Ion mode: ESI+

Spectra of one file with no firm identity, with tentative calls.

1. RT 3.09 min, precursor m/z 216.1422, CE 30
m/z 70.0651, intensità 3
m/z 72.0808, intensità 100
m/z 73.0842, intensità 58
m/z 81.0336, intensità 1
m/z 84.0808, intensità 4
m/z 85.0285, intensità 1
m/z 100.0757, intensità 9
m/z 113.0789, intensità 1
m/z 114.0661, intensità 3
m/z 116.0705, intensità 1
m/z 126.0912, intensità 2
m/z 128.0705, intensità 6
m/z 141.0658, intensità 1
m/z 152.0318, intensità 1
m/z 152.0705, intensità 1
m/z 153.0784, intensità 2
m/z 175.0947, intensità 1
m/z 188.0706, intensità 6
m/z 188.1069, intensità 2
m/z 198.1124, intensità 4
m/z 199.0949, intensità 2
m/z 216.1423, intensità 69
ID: C10H19N2O3+; most likely C10H18N2O3 as [M+H]+. No structure assigned. Class: Carboxylic acids and derivatives. The selected precursor is its M+1 isotope peak. Confidence 0.91.

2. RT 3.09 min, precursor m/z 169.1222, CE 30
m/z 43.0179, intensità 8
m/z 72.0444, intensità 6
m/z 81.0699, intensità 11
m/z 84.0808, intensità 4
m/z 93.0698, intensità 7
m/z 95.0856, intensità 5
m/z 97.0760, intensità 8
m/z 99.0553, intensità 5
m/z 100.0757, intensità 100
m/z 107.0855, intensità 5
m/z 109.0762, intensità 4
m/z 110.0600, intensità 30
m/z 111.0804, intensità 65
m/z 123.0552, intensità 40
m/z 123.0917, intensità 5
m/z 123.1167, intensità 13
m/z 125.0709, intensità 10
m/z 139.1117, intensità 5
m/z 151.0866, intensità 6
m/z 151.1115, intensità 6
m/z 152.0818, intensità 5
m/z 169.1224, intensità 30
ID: C10H17O2+; most likely C10H16O2 as [M+H]+. No structure assigned.

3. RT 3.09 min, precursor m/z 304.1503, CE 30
m/z 58.0652, intensità 23 = C3H8N+
m/z 70.0288, intensità 11 = C3H4NO+
m/z 72.0808, intensità 38 = C4H10N+
m/z 85.0284, intensità 5 = C4H5O2+
m/z 88.0393, intensità 13 = C3H6NO2+
m/z 91.0543, intensità 100 = C7H7+
m/z 99.0552, intensità 5 = C4H7N2O+
m/z 100.0393, intensità 14 = C4H6NO2+
m/z 102.0550, intensità 24 = C4H8NO2+
m/z 107.0491, intensità 5 = C7H7O+
m/z 114.0547, intensità 8 = C5H8NO2+
m/z 118.0862, intensità 28 = C5H12NO2+
m/z 127.0502, intensità 16 = C5H7N2O2+
m/z 129.1022, intensità 24 = C6H13N2O+
m/z 131.0815, intensità 5 = C5H11N2O2+
m/z 159.0766, intensità 19 = C6H11N2O3+
m/z 175.1077, intensità 23 = C7H15N2O3+
m/z 187.0712, intensità 47 = C7H11N2O4+
m/z 198.0873, intensità 4 = C8H12N3O3+
m/z 210.0871, intensità 5 = C9H12N3O3+
m/z 212.2371, intensità 49
m/z 226.1186, intensità 13 = C10H16N3O3+
m/z 226.8456, intensità 12
m/z 244.0276, intensità 5
m/z 245.1282, intensità 10
m/z 272.1238, intensità 7 = C11H18N3O5+
m/z 286.1403, intensità 12 = C12H20N3O5+
m/z 304.1507, intensità 47 = C12H22N3O6+ (precursor)
ID: C12H22N3O6+; most likely C12H21N3O6 as [M+H]+. No structure assigned. Confidence 0.81.
Possible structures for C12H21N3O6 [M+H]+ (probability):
  Glu-Gly-Val, CC(C)C(NC(=O)CNC(=O)C(N)CCC(=O)O)C(=O)O 0.14
  Ala-Asp-Val, CC(N)C(=O)NC(CC(=O)O)C(=O)NC(C(=O)O)C(C)C 0.11
  CC(O)C(=O)NCC(=O)NCC(=O)NC(C(=O)O)C(C)C (in silico) 0.03
  something else 0.72

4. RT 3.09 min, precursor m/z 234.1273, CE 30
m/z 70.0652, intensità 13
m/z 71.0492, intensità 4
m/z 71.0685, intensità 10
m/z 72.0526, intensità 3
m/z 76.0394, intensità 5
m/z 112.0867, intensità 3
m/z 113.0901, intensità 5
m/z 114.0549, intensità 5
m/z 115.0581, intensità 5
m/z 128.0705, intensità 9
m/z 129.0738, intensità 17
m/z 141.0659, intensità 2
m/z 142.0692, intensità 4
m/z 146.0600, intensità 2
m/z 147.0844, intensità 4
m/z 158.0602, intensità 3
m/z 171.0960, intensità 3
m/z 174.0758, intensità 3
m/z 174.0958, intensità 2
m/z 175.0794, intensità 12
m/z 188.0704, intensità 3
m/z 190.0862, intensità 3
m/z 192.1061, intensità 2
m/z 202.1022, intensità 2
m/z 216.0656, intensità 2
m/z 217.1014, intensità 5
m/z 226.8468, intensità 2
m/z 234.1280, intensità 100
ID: The ion is C8H17N4O4+. The selected precursor is its M+1 isotope peak.

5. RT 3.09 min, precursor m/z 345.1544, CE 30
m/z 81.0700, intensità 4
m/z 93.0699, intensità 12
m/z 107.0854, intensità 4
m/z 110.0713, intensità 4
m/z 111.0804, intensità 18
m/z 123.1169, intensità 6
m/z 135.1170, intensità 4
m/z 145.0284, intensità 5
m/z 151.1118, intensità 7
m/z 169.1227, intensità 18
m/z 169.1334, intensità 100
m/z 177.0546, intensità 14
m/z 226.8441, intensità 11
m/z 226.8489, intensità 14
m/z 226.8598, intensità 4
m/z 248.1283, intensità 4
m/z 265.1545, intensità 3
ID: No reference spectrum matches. No confident formula. Neutral losses: C6H8O6 to 169.1227. Low-mass fragments fit 169.1334 C9H17N2O+, 169.1227 C10H17O2+, 151.1118 C10H15O+, 123.1169 C9H15+, 111.0804 C7H11O+, 93.0699 C7H9+.

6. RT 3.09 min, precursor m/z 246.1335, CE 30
m/z 70.0652, intensità 7 = C4H8N+
m/z 71.0604, intensità 5
m/z 71.0686, intensità 4
m/z 72.0638, intensità 3
m/z 84.0808, intensità 15 = C5H10N+
m/z 85.0284, intensità 2 = C4H5O2+
m/z 112.0757, intensità 2 = C6H10NO+
m/z 114.0914, intensità 2 = C6H12NO+
m/z 115.0866, intensità 5
m/z 115.0945, intensità 2
m/z 116.0706, intensità 4 = C5H10NO2+
m/z 116.0898, intensità 4
m/z 117.0739, intensità 4
m/z 126.0914, intensità 2 = C7H12NO+
m/z 156.1019, intensità 9 = C8H14NO2+
m/z 157.0973, intensità 2
m/z 158.0812, intensità 6 = C7H12NO3+
m/z 158.1005, intensità 3
m/z 159.0845, intensità 9
m/z 173.1116, intensità 2
m/z 175.1077, intensità 2
m/z 176.1112, intensità 3
m/z 204.1539, intensità 3
m/z 215.1226, intensità 3
m/z 226.8441, intensità 2
m/z 226.8536, intensità 3
m/z 228.1237, intensità 10 = C11H18NO4+
m/z 246.1338, intensità 100 = C11H20NO5+ (precursor)
ID: Best ion formula, uncertain: C11H20NO5+. This spectrum alone may not be enough to confirm it. Confidence 0.71.

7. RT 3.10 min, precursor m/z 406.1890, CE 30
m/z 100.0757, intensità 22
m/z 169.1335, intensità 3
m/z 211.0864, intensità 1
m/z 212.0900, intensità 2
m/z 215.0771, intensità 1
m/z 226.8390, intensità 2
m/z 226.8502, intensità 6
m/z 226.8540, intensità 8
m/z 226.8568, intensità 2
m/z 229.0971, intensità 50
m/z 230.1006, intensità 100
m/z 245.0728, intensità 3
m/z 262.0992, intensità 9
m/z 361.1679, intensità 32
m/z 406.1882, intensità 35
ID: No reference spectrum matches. No confident formula. Neutral losses: CH3NO to 361.1679. Low-mass fragments fit 100.0757 C5H10NO+.

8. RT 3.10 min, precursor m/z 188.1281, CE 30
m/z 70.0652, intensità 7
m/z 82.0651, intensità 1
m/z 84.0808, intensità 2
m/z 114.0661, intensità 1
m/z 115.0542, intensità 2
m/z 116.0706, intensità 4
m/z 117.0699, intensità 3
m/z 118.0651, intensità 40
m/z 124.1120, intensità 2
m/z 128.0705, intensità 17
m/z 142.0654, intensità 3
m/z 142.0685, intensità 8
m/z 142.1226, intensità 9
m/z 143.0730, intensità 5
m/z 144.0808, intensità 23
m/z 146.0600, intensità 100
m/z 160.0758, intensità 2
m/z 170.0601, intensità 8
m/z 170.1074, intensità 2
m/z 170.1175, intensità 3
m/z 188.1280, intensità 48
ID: Best ion formula, uncertain: C9H18NO3+. This spectrum alone may not be enough to confirm it.

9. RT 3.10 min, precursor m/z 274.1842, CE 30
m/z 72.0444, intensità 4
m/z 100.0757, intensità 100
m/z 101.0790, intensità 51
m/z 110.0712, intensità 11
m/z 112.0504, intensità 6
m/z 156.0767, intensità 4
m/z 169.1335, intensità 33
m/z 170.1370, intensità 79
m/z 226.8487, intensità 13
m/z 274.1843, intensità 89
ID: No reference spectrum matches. No confident formula. Low-mass fragments fit 100.0757 C5H10NO+.

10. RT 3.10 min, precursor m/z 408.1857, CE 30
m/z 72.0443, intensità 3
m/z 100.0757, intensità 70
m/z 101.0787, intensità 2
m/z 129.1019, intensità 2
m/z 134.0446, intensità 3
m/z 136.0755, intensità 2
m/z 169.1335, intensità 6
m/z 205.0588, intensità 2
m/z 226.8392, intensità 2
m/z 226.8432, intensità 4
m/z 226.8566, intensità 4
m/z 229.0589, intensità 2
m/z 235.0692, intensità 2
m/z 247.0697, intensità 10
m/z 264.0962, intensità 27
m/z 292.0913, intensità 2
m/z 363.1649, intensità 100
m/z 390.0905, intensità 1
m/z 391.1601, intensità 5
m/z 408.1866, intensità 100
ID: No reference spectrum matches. No confident formula. Neutral losses: CH3NO to 363.1649. Low-mass fragments fit 169.1335 C9H17N2O+, 100.0757 C5H10NO+.

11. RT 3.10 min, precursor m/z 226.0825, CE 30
m/z 81.0336, intensità 6 = C5H5O+
m/z 84.0808, intensità 1
m/z 95.0239, intensità 2
m/z 96.0444, intensità 1
m/z 112.0505, intensità 100 = C4H6N3O+
m/z 147.0553, intensità 3
m/z 190.0610, intensità 8 = C9H8N3O2+
m/z 208.0714, intensità 5 = C9H10N3O3+
m/z 208.1133, intensità 1
m/z 226.0822, intensità 12 = C9H12N3O4+ (precursor)
ID: Tentatively Ancitabine, N=c1ccn2c(n1)OC1C(O)C(CO)OC12 (C9H11N3O4, [M+H]+). Confidence 0.60.
Possible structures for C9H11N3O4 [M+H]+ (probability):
  Ancitabine, N=c1ccn2c(n1)OC1C(O)C(CO)OC12 0.60
  3'-deoxy-3',4'-didehydro-cytidine, Nc1ccn(C2OC(CO)=CC2O)c(=O)n1 0.08
  N=c1ccn2c(n1)OCC1C(O)C(O)OC12 0.08
  N=c1ccn2c(n1)OC1C(CO)C(O)OC12 0.07
  something else 0.17

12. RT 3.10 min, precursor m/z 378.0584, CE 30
m/z 60.0808, intensità 3 = C3H10N+
m/z 73.0284, intensità 4 = C3H5O2+
m/z 85.0284, intensità 17 = C4H5O2+
m/z 93.0698, intensità 7 = C7H9+
m/z 135.0804, intensità 12 = C9H11O+
m/z 153.0908, intensità 7 = C9H13O2+
m/z 181.0858, intensità 14 = C10H13O3+
m/z 202.0264, intensità 23 = C9H9KNO2+
m/z 202.0472, intensità 6
m/z 202.0844, intensità 5
m/z 215.0814, intensità 11
m/z 216.0849, intensità 18
m/z 226.8489, intensità 17
m/z 226.8537, intensità 12
m/z 378.0579, intensità 100 = C15H17KNO8+ (precursor)
ID: C15H17KNO8+; most likely C15H17NO8 as [M+K]+. No structure assigned. This ion alone may not settle the call. Confidence 0.88.

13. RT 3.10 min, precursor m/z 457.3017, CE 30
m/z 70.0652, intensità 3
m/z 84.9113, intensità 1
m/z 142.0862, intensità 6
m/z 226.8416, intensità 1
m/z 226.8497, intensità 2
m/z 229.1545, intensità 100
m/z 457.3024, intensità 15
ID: Possibly a dimer of the ion at 229.1545. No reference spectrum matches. Candidate ion formulas, none certain: C22H41N4O6+ (80% of fragment height). Top candidate: [M+H]+ of C22H40N4O6. Assuming C22H41N4O6+: main product ions: 229.1545 C11H21N2O3+, 142.0862 C7H12NO2+.

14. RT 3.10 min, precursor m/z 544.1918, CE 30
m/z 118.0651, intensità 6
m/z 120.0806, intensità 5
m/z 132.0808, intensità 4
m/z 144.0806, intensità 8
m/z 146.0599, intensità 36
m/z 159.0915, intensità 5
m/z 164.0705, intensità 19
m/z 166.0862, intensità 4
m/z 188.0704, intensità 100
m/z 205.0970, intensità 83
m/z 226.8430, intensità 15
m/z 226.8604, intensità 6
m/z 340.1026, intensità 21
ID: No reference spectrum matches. Candidate ion formulas, none certain: C26H30N3O10+ (88% of fragment height). Low-mass fragments fit 144.0806 C10H10N+, 118.0651 C8H8N+.

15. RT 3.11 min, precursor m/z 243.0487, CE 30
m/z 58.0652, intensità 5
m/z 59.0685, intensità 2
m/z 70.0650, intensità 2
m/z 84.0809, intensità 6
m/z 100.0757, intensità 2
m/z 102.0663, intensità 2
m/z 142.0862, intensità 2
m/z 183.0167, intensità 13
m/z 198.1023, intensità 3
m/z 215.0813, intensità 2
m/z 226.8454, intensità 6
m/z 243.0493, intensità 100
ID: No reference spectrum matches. No confident formula. Low-mass fragments fit 102.0663 C3H8N3O+.

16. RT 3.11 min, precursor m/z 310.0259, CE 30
m/z 70.0652, intensità 4 = C4H8N+
m/z 84.9113, intensità 3
m/z 85.0285, intensità 5 = C4H5O2+
m/z 213.1236, intensità 4
m/z 226.8490, intensità 3
m/z 226.8526, intensità 2
m/z 230.0327, intensità 11 = C9H9KN3O2+
m/z 247.0355, intensità 48 = C9H10KN3O3+•
m/z 310.0261, intensità 100 = C10H13KN3O4S+ (precursor)
ID: C10H13KN3O4S+; most likely C10H13N3O4S as [M+K]+. No structure assigned. This ion alone may not settle the call. Confidence 0.72.

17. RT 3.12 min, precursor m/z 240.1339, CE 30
m/z 60.0445, intensità 2 = C2H6NO+
m/z 69.0448, intensità 14 = C3H5N2+
m/z 69.0699, intensità 2
m/z 84.0808, intensità 29 = C5H10N+
m/z 85.0648, intensità 3 = C5H9O+
m/z 86.0965, intensità 4 = C5H12N+
m/z 125.0153, intensità 6
m/z 126.0913, intensità 4 = C7H12NO+
m/z 128.1069, intensità 2 = C7H14NO+
m/z 130.0862, intensità 12 = C6H12NO2+
m/z 135.0916, intensità 2 = C8H11N2+
m/z 140.0341, intensità 2
m/z 152.1182, intensità 4 = C8H14N3+
m/z 153.1023, intensità 2 = C8H13N2O+
m/z 154.0863, intensità 2 = C8H12NO2+
m/z 160.0757, intensità 42 = C10H10NO+
m/z 172.0967, intensità 2 = C8H14NO3+
m/z 179.0618, intensità 2
m/z 194.0728, intensità 2
m/z 195.0384, intensità 4
m/z 198.1235, intensità 7 = C9H16N3O2+
m/z 207.0570, intensità 2
m/z 222.0679, intensità 6
m/z 223.0332, intensità 3
m/z 226.8429, intensità 3
m/z 226.8489, intensità 4
m/z 226.8525, intensità 3
m/z 240.1344, intensità 100 = C11H18N3O3+ (precursor)
ID: C11H18N3O3+; most likely C11H17N3O3 as [M+H]+. No structure assigned. Confidence 0.88.
Possible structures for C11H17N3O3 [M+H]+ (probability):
  CC(=O)NC(CCCCn1ccnc1)C(=O)O (in silico) 0.17
  something else 0.83

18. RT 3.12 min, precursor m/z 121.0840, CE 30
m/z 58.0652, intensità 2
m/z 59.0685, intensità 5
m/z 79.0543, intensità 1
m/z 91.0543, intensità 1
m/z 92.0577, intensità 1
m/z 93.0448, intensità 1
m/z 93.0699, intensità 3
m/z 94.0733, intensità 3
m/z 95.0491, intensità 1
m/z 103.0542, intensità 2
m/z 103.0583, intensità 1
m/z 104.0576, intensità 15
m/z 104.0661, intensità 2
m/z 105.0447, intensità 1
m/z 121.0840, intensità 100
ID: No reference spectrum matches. No confident formula. Neutral losses: NH3 to 104.0576, HCN to 94.0733.

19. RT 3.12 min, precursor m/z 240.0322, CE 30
m/z 58.0652, intensità 2
m/z 140.0341, intensità 8 = C6H6NO3+
m/z 160.0757, intensità 100 = C10H10NO+
m/z 226.8458, intensità 5
m/z 240.0325, intensità 34 = C10H10NO4S+ (precursor)
ID: C10H10NO4S+; most likely C10H9NO4S as [M+H]+. No structure assigned. Confidence 0.83.
